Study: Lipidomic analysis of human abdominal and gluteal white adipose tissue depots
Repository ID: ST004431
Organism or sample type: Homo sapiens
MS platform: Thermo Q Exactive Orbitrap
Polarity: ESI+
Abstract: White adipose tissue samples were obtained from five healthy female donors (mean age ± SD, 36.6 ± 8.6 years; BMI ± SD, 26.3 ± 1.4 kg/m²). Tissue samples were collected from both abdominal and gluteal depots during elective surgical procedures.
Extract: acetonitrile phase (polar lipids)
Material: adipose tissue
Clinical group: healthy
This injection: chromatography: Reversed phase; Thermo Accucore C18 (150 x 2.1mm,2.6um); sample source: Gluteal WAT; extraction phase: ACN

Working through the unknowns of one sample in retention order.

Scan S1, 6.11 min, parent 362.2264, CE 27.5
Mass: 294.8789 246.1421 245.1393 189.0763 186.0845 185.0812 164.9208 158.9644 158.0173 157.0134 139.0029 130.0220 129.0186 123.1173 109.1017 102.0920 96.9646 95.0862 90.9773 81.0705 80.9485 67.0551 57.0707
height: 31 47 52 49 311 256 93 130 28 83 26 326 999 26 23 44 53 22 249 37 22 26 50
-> Likely Tributyl citrate, CCCCOC(=O)CC(O)(CC(=O)OCCCC)C(=O)OCCCC (C18H32O7, [M+H]+). Likely class: Carboxylic acids and derivatives. What was isolated is the M+1 isotope of that ion.

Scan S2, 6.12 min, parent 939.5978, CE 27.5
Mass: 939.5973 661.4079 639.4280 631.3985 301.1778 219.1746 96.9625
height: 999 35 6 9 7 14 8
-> Likely CC(C)(C)c1cc(CCC(=O)OCC(CO)(COC(=O)CCc2cc(C(C)(C)C)c(O)c(C(C)(C)C)c2)COC(=O)CCc2cc(C(C)(C)C)c(O)c(C(C)(C)C)c2)cc(C(C)(C)C)c1O (C56H84O10, [M+Na]+).
Chance of each structure for C56H84O10 [M+Na]+: CC(C)(C)c1cc(CCC(=O)OCC(CO)(COC(=O)CCc2cc(C(C)(C)C)c(O)c(C(C)(C)C)c2)COC(=O)CCc2cc(C(C)(C)C)c(O)c(C(C)(C)C)c2)cc(C(C)(C)C)c1O, p=0.72; other, p=0.28

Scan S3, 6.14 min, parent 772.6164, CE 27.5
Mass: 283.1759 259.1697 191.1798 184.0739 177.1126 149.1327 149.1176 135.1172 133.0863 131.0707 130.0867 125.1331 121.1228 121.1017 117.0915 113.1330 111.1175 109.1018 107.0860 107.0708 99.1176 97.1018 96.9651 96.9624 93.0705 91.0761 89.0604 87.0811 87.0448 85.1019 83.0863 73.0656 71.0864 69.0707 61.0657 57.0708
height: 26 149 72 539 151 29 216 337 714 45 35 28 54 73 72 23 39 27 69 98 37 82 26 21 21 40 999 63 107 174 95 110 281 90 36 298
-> Small ions: 149.1176 C7H17O3+, 135.1172 C10H15+, 133.0863 C6H13O3+, 107.0708 C4H11O3+, 89.0604 C4H9O2+, 87.0448 C4H7O2+, 85.1019 C6H13+, 83.0863 C6H11+. No formula scored well. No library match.

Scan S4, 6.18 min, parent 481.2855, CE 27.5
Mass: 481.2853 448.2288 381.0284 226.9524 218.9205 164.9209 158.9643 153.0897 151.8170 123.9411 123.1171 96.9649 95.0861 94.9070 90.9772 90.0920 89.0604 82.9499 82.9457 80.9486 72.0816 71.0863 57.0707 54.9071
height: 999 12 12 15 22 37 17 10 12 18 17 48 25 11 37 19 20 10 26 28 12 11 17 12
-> Best ion formula, uncertain: C28H43NaO3P+. This ion alone may not settle the call.

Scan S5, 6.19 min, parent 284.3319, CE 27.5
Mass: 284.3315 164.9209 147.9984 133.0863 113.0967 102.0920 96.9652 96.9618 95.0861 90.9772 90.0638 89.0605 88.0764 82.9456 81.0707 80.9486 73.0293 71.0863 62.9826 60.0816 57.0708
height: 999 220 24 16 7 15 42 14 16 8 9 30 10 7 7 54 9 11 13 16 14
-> Best ion formula, uncertain: C19H42N+. This spectrum alone may not be enough to confirm it. The spectrum may be mixed.

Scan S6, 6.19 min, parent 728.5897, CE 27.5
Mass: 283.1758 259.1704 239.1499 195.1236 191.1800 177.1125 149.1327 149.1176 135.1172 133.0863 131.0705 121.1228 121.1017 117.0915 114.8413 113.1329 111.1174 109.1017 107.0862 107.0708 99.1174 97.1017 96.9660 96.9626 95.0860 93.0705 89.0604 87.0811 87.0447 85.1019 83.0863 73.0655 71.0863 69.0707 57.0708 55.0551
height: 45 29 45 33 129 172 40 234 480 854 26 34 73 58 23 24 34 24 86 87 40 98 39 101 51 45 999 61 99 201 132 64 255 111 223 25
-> Tentatively CCCCCCCCCCCCCCCCCCOCCOCCOCCOCCOCCOCCOCCOCCOCCOCCO or a related isomer (C38H78O11, [M+NH4]+). Likely class: Organooxygen compounds. The spectrum may be mixed.
Chance of each structure for C38H78O11 [M+NH4]+: CCCCCCCCCCCCCCCCCCOCCOCCOCCOCCOCCOCCOCCOCCOCCOCCO, p=0.65; other, p=0.35

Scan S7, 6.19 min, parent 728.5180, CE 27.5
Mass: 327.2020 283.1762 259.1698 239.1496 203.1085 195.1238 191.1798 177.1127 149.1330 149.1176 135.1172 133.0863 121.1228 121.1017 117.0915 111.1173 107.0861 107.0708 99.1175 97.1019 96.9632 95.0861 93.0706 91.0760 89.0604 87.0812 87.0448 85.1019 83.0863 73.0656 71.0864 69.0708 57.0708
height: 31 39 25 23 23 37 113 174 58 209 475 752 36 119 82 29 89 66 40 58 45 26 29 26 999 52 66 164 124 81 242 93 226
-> Best ion formula, uncertain: C36H74NO13+. This spectrum alone may not be enough to confirm it. The spectrum may be mixed.
Chance of each structure for C36H70O13 [M+NH4]+: CCCCCCCCCC(=O)OCCOCCOCCOCCOCCOCCOCCOCCOCCOCCOC(=O)CCCCC, p=0.12; CCCCC(CC)C(=O)OCCOCCOCCOCCOCCOCCOCCOCCOCCOCCOC(=O)C(CC)CCCC, p=0.08; CCCCCCCC(=O)OCCOCCOCCOCCOCCOCCOCCOCCOCCOCCOC(=O)C(CC)CCCC, p=0.04; other, p=0.76

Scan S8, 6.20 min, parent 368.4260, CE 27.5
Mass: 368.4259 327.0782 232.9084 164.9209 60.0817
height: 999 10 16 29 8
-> Best ion formula, uncertain: C25H54N+.

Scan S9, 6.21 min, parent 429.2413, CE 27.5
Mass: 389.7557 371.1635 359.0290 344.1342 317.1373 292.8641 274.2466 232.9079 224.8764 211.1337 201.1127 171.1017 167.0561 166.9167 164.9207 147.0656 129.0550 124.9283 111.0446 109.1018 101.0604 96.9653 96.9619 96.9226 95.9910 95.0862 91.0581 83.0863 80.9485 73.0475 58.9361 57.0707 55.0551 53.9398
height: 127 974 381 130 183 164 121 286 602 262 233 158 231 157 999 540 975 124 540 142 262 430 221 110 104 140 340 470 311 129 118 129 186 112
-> Reads as magnesium adduct ion (MgC14H37N4O9+). This scan alone may not settle the call.

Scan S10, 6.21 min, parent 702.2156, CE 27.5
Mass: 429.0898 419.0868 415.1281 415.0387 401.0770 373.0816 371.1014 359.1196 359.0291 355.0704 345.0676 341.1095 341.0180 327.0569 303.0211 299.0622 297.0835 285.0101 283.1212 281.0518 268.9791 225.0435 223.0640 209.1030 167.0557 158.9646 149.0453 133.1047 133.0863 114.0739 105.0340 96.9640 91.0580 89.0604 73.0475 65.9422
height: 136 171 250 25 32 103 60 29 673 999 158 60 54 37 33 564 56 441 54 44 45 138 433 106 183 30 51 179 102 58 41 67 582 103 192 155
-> Reads as siloxane background ion.

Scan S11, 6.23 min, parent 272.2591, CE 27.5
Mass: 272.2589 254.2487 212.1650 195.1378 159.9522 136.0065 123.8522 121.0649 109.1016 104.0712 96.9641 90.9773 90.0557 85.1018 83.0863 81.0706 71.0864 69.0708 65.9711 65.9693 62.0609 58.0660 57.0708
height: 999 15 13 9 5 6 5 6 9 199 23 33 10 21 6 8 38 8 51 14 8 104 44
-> Assigned ions: 104.0712 C4H10NO2+, 71.0864 C5H11+, 58.0660 C3H8N+, 57.0708 C4H9+. Tentatively 2-(Dodecyldimethylammonio)acetate, CCCCCCCCCCCC[N+](C)(C)CC(=O)[O-] or a related isomer (C16H33NO2, [M+H]+). Likely class: Carboxylic acids and derivatives.
Chance of each structure for C16H33NO2 [M+H]+: 2-(Dodecyldimethylammonio)acetate, CCCCCCCCCCCC[N+](C)(C)CC(=O)[O-], p=0.68; other, p=0.32

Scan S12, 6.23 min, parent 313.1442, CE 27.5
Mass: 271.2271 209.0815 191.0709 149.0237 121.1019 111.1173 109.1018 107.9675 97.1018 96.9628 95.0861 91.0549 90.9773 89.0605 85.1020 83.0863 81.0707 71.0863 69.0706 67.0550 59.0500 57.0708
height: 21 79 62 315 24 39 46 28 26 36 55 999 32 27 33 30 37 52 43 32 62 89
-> Likely Benzyl butyl phthalate, CCCCOC(=O)c1ccccc1C(=O)OCc1ccccc1 or a close isomer (C19H20O4, [M+H]+). Likely class: Benzene and substituted derivatives. The spectrum may be mixed.
Chance of each structure for C19H20O4 [M+H]+: Benzyl butyl phthalate, CCCCOC(=O)c1ccccc1C(=O)OCc1ccccc1, p=0.89; other, p=0.11

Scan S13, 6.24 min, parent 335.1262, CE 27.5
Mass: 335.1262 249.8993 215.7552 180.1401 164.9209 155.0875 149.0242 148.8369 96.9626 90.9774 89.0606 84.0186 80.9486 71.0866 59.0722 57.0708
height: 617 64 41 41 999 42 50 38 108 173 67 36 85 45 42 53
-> The ion is C19H20NaO4+. This ion alone may not settle the call. Much of the strong signal is not assigned to this ion.

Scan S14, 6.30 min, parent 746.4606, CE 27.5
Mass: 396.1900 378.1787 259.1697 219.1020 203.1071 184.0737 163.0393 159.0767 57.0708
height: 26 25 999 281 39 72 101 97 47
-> Small ions: 159.0767 C6H11N2O3+. Ranked ion formulas (unconfirmed): C40H64N3O10+ (score 0.21, explains 93%). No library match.

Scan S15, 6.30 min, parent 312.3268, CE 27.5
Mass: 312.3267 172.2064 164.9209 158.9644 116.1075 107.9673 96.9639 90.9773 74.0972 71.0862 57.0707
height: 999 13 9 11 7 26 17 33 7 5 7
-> Small ions: 172.2064 C11H26N+, 116.1075 C6H14NO+, 74.0972 C4H12N+, 71.0862 C5H11+. No formula scored well. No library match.

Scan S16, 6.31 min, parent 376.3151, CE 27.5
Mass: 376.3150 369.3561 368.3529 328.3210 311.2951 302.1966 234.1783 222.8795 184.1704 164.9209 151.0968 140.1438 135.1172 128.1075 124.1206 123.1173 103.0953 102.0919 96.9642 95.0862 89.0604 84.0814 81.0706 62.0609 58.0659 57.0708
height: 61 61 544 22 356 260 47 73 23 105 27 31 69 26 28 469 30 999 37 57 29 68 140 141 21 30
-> Reads as multiply charged ion. This ion alone may not settle the call.
